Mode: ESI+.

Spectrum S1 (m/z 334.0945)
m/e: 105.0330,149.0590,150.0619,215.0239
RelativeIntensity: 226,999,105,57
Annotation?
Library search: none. Formula: undetermined. Observed at 1.8 min.

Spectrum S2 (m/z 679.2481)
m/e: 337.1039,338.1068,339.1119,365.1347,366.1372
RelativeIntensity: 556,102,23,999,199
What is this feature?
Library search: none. Formula candidates: C29H43O18+ (score 0.19, explains 96%). Observed at 2.2 min.

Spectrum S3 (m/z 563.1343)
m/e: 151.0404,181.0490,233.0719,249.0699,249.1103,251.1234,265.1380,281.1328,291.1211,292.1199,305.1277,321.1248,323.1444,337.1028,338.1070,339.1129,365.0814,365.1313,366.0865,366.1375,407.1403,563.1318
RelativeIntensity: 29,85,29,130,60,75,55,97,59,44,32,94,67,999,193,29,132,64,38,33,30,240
assignment: -,-,-,-,-,C12H20NaO4+,-,-,-,-,-,-,-,C18H18NaO5+,-,-,-,-,-,-,-,precursor
What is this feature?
[M+Na]+ of C24H28O14; a weak lead is COc1cc(C(=O)OCC2OC(Oc3c(OC)cc(C(=O)O)cc3OC)C(O)C(O)C2O)cc(OC)c1O or something close to it. Class: Tannins. Observed at 3.2 min.
Structure candidates for C24H28O14 [M+Na]+, most likely first: COc1cc(C(=O)OCC2OC(Oc3c(OC)cc(C(=O)O)cc3OC)C(O)C(O)C2O)cc(OC)c1O: 0.24; COc1cc(C(=O)OCC2OC(OC(=O)c3cc(OC)c(O)c(OC)c3)C(O)C(O)C2O)cc(OC)c1O: 0.22; not listed: 0.54

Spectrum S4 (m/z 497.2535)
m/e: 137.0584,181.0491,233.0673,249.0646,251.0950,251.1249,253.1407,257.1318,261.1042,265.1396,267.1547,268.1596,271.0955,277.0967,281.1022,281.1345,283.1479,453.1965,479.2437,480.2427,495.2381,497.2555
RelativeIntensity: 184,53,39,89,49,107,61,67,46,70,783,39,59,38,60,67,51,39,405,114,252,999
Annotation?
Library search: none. Formula candidates: C24H37N2O9+ (score 0.08, explains 100%). Neutral losses: H2O to 479.2437. Observed at 3.1 min.

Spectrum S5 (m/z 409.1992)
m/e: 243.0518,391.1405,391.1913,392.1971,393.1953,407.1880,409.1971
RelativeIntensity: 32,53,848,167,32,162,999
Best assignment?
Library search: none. Formula candidates: C25H29O5+ (score 0.87, explains 75%). Neutral losses: H2O to 391.1913. Observed at 2.7 min.

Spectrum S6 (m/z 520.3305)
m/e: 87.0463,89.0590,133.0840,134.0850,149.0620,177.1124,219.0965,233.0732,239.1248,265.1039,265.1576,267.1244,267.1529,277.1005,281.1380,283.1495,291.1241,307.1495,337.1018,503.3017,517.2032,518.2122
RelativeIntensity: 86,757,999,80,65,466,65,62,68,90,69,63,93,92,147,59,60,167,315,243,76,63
assignment: -,C4H9O2+ (piece *CCOCCO),-,-,-,C8H17O4+ (piece *CCOCCOCCOCCO),-,-,-,-,C19H21O+,C14H19O5+,-,-,C15H21O5+,-,-,-,-,C22H47O12+ (loss of NH3),-,-
Identity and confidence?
undecaethylene glycol, OCCOCCOCCOCCOCCOCCOCCOCCOCCOCCOCCO; C22H46O12, [M+NH4]+. No standard was run. Class: Organooxygen compounds. Observed at 3.2 min.
Structure candidates for C22H46O12 [M+NH4]+, most likely first: undecaethylene glycol, OCCOCCOCCOCCOCCOCCOCCOCCOCCOCCOCCO: 0.93; not listed: 0.07

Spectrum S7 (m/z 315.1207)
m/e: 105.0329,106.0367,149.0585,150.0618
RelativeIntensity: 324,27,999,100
assignment: C7H5O+ benzoyl,-,C9H9O2+ (piece *CCOC(=O)c1ccccc1),-
Best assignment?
Likely Diethylene glycol dibenzoate, O=C(OCCOCCOC(=O)c1ccccc1)c1ccccc1 (C18H18O5, [M+H]+). This scan alone may not settle the call. Observed at 3.2 min.
Structure candidates for C18H18O5 [M+H]+, most likely first: Diethylene glycol dibenzoate, O=C(OCCOCCOC(=O)c1ccccc1)c1ccccc1: 0.79; not listed: 0.21

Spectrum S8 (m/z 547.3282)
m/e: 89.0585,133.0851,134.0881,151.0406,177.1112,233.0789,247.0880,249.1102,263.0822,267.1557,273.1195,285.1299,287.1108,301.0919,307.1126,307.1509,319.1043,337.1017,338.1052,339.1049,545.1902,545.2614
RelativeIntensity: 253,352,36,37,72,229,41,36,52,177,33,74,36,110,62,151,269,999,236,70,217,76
assignment: C4H9O2+,C6H13O3+,-,-,C8H17O4+,C13H13O4+,-,-,-,-,-,-,-,-,-,-,-,C9H21O13+,-,-,-,-
Which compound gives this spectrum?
Tentatively dodecaethylene glycol, OCCOCCOCCOCCOCCOCCOCCOCCOCCOCCOCCOCCO (C24H50O13, [M+H]+). Class: Organooxygen compounds. This scan alone may not settle the call. Observed at 3.3 min.
Structure candidates for C24H50O13 [M+H]+, most likely first: dodecaethylene glycol, OCCOCCOCCOCCOCCOCCOCCOCCOCCOCCOCCOCCO: 0.70; not listed: 0.30

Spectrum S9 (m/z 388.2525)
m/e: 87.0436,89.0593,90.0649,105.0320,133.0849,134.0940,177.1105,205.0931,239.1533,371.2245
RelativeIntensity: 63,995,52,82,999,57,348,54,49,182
assignment: C4H7O2+,C4H9O2+ (piece *CCOCCO),-,C7H5O+,C6H13O3+ (piece *CCOCCOCCO),-,C8H17O4+ (piece *CCOCCOCCOCCO),-,-,C16H35O9+ (loss of NH3)
Which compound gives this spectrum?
Likely Octaethylene glycol, OCCOCCOCCOCCOCCOCCOCCOCCO (C16H34O9, [M+NH4]+). Class: Organooxygen compounds. Observed at 2.8 min.
Structure candidates for C16H34O9 [M+NH4]+, most likely first: Octaethylene glycol, OCCOCCOCCOCCOCCOCCOCCOCCO: 0.89; not listed: 0.11

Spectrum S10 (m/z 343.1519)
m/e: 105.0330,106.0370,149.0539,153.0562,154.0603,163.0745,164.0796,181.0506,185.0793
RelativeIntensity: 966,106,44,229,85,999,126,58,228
assignment: C7H5O+,-,-,C8H9O3+,-,C10H11O2+,-,C9H9O4+,C9H13O4+
Best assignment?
Tentatively Di(propylene glycol) dibenzoate, CC(COCC(C)OC(=O)c1ccccc1)OC(=O)c1ccccc1 (C20H22O5, [M+H]+). Class: Benzene and substituted derivatives. Observed at 2.3 min.
Structure candidates for C20H22O5 [M+H]+, most likely first: Di(propylene glycol) dibenzoate, CC(COCC(C)OC(=O)c1ccccc1)OC(=O)c1ccccc1: 0.59; 2-(2-benzoyloxypropoxy)propyl benzoate, CC(COC(=O)c1ccccc1)OCC(C)OC(=O)c1ccccc1: 0.11; 3-(3-benzoyloxypropoxy)propyl benzoate, O=C(OCCCOCCCOC(=O)c1ccccc1)c1ccccc1: 0.10; 2-(1-benzoyloxypropan-2-yloxy)propyl benzoate, CC(COC(=O)c1ccccc1)OC(C)COC(=O)c1ccccc1: 0.09; not listed: 0.11

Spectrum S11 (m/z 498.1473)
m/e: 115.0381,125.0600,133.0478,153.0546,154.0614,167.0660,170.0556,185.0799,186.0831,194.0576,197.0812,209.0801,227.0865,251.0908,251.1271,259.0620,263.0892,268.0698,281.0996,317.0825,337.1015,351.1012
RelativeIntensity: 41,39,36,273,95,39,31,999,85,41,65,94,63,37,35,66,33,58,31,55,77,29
assignment: -,-,-,C8H9O3+,-,-,-,-,-,-,C10H13O4+,-,-,-,-,-,-,-,-,-,-,-
Annotation?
Tentative composition C19H29N3NaO9S+. Another ion of the same compound would help confirm this. Observed at 2.5 min.

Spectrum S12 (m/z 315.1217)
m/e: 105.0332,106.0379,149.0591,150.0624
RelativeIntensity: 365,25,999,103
assignment: C7H5O+ benzoyl,-,C9H9O2+ (piece *CCOC(=O)c1ccccc1),-
Best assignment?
Likely Diethylene glycol dibenzoate, O=C(OCCOCCOC(=O)c1ccccc1)c1ccccc1 (C18H18O5, [M+H]+). This scan alone may not settle the call. Observed at 2.1 min.
Structure candidates for C18H18O5 [M+H]+, most likely first: Diethylene glycol dibenzoate, O=C(OCCOCCOC(=O)c1ccccc1)c1ccccc1: 0.83; not listed: 0.17

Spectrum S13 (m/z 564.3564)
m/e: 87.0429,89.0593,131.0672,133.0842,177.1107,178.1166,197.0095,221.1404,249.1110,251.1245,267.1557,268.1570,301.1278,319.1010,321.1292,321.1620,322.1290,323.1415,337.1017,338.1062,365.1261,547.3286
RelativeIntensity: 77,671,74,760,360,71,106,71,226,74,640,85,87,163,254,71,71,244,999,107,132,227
assignment: C4H7O2+,C4H9O2+ (piece *CCOCCO),-,-,C8H17O4+ (piece *CCOCCOCCOCCO),-,C8H5O6+,C10H21O5+ (piece *CCOCCOCCOCCOCCO),C14H17O4+,-,-,-,C14H21O7+,-,-,-,-,-,C9H21O13+,-,C11H25O13+,C24H51O13+ (loss of NH3)
What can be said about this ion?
Likely dodecaethylene glycol, OCCOCCOCCOCCOCCOCCOCCOCCOCCOCCOCCOCCO (C24H50O13, [M+NH4]+). Class: Organooxygen compounds. Observed at 3.3 min.
Structure candidates for C24H50O13 [M+NH4]+, most likely first: dodecaethylene glycol, OCCOCCOCCOCCOCCOCCOCCOCCOCCOCCOCCOCCO: 0.81; not listed: 0.19

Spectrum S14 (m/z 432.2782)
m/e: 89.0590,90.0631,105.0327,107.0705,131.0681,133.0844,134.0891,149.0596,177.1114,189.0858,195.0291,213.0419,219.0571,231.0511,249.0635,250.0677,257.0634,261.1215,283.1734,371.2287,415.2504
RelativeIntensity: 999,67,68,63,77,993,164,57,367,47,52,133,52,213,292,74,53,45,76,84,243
assignment: C4H9O2+ (piece *CCOCCO),-,C7H5O+,C4H11O3+ (piece *OCCOCCO),-,C6H13O3+ (piece *CCOCCOCCO),-,C9H9O2+,C8H17O4+ (piece *CCOCCOCCOCCO),-,-,-,-,-,-,-,-,-,C12H27O7+ (piece *OCCOCCOCCOCCOCCOCCO),C16H35O9+ (piece *OCCOCCOCCOCCOCCOCCOCCOCCO),C18H39O10+ (loss of NH3)
What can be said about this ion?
Likely Nonaethylene glycol, OCCOCCOCCOCCOCCOCCOCCOCCOCCO (C18H38O10, [M+NH4]+). Class: Organooxygen compounds. Observed at 3.0 min.
Structure candidates for C18H38O10 [M+NH4]+, most likely first: Nonaethylene glycol, OCCOCCOCCOCCOCCOCCOCCOCCOCCO: 0.83; not listed: 0.17

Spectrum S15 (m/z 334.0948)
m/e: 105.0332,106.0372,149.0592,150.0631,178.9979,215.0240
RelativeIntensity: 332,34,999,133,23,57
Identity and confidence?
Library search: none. Formula candidates: C15H17N3O4P+ (score 0.10, explains 100%). Observed at 2.6 min.

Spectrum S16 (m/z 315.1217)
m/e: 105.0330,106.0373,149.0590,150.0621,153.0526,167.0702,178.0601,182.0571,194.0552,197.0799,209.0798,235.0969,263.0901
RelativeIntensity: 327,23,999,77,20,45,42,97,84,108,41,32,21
assignment: C7H5O+ benzoyl,-,C9H9O2+ (piece *CCOC(=O)c1ccccc1),-,-,C9H11O3+ (piece *OCCOC(=O)c1ccccc1),-,-,-,C10H13O4+,C11H13O4+ (piece *OCCOCCOC(=O)c1ccccc1),-,-
Which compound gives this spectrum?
Likely Diethylene glycol dibenzoate, O=C(OCCOCCOC(=O)c1ccccc1)c1ccccc1 (C18H18O5, [M+H]+). This scan alone may not settle the call. Observed at 2.5 min.
Structure candidates for C18H18O5 [M+H]+, most likely first: Diethylene glycol dibenzoate, O=C(OCCOCCOC(=O)c1ccccc1)c1ccccc1: 0.87; not listed: 0.13

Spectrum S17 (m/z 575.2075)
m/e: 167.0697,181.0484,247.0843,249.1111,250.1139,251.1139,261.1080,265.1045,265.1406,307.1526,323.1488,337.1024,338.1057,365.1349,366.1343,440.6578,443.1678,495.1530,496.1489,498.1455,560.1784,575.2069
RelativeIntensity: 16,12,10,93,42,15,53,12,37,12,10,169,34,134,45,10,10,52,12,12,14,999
assignment: -,-,C10H15O7+,-,-,-,C13H18NaO4+,-,C13H22NaO4+,-,-,C18H18NaO5+,-,C20H22NaO5+,-,-,C22H28NaO8+,-,-,-,-,precursor
Annotation?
[M+Na]+ of C27H36O12; probably Lyoniside, COc1cc(C2c3c(cc(OC)c(O)c3OC)CC(CO)C2COC2OCC(O)C(O)C2O)cc(OC)c1O or a near isomer. Observed at 3.3 min.
Structure candidates for C27H36O12 [M+Na]+, most likely first: Lyoniside, COc1cc(C2c3c(cc(OC)c(O)c3OC)CC(CO)C2COC2OCC(O)C(O)C2O)cc(OC)c1O: 0.42; not listed: 0.58

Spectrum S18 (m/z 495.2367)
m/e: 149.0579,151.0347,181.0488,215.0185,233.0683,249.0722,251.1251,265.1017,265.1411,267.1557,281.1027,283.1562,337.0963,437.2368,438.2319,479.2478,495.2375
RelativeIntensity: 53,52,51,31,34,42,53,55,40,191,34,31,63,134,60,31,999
assignment: -,-,-,-,C9H13O7+,-,-,-,-,C13H24NaO4+,-,-,-,-,-,-,precursor
Best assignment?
Tentative composition C20H40NaO12+. This scan alone may not settle the call. Observed at 3.2 min.

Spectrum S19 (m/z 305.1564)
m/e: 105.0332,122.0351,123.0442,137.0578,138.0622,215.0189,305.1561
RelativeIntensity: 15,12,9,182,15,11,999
assignment: C7H5O+,-,C7H7O2+,-,-,-,precursor
Best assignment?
Likely Hexaethylene glycol, OCCOCCOCCOCCOCCOCCO (C12H26O7, [M+Na]+). Another ion of the same compound would help confirm this. Observed at 2.1 min.

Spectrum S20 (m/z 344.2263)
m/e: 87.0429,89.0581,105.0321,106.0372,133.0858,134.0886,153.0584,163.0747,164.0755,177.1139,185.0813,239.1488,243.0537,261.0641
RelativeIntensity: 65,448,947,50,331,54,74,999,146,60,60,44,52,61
assignment: C4H7O2+,C4H9O2+ (piece *CCOCCO),C7H5O+,-,C6H13O3+ (piece *CCOCCOCCO),-,-,C10H11O2+,-,C8H17O4+ (piece *CCOCCOCCOCCO),C9H13O4+,C10H23O6+ (piece *OCCOCCOCCOCCOCCO),-,-
Identity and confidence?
Likely heptaethylene glycol, OCCOCCOCCOCCOCCOCCOCCO (C14H30O8, [M+NH4]+). Class: Organooxygen compounds. Observed at 2.6 min.
Structure candidates for C14H30O8 [M+NH4]+, most likely first: heptaethylene glycol, OCCOCCOCCOCCOCCOCCOCCO: 0.87; not listed: 0.13

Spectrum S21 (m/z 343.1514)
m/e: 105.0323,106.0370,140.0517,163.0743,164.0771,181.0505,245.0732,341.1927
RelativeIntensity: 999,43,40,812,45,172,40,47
assignment: C7H5O+,-,-,C10H11O2+,-,C9H9O4+,-,-
Identity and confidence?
Tentatively Di(propylene glycol) dibenzoate, CC(COCC(C)OC(=O)c1ccccc1)OC(=O)c1ccccc1 (C20H22O5, [M+H]+). Class: Benzene and substituted derivatives. Observed at 2.9 min.
Structure candidates for C20H22O5 [M+H]+, most likely first: Di(propylene glycol) dibenzoate, CC(COCC(C)OC(=O)c1ccccc1)OC(=O)c1ccccc1: 0.60; 2-(2-benzoyloxypropoxy)propyl benzoate, CC(COC(=O)c1ccccc1)OCC(C)OC(=O)c1ccccc1: 0.11; 3-(3-benzoyloxypropoxy)propyl benzoate, O=C(OCCCOCCCOC(=O)c1ccccc1)c1ccccc1: 0.10; 2-(1-benzoyloxypropan-2-yloxy)propyl benzoate, CC(COC(=O)c1ccccc1)OC(C)COC(=O)c1ccccc1: 0.09; not listed: 0.10

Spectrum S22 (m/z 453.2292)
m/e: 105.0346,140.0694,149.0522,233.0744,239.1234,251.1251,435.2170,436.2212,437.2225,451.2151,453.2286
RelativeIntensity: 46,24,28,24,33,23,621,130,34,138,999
assignment: C7H5O+,-,-,-,-,-,C19H32N4NaO6+ (loss of H2O),-,-,-,precursor
What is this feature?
Likely formula C19H34N4O7 ([M+Na]+, ion C19H34N4NaO7+). Another ion of the same compound would help confirm this. Observed at 2.9 min.

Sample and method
Organism: Homo sapiens
Instrument: maXis
Preparation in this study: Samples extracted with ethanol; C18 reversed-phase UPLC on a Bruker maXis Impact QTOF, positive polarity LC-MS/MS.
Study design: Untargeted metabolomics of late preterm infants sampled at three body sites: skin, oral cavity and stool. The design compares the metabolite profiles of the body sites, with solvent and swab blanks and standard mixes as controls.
Material: skin swab
Clinical group: healthy late preterm infant
Method: C18 RP-UPLC maXis Impact positive mode
